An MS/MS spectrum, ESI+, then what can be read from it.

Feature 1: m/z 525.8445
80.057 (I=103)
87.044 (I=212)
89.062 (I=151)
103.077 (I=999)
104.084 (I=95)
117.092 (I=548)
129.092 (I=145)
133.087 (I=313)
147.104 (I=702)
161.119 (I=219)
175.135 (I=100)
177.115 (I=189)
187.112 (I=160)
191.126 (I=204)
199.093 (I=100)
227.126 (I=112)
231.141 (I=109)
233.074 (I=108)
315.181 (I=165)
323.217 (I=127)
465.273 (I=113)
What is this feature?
Fragments with one fitting formula: 103.077 C5H11O2+, 89.062 C4H9O2+, 87.044 C4H7O2+. Often a marker: 89.062 (polyethylene glycol unit); isomers are possible. RT 291 s.

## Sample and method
Sample origin: Homo sapiens
Instrument: maXis
Clinical group: healthy
Material: facial skin swab
Extract: ethanol-water 1:1
Method: C18 reverse phase, ESI positive, maXis
Dataset: Shiseido skin samples
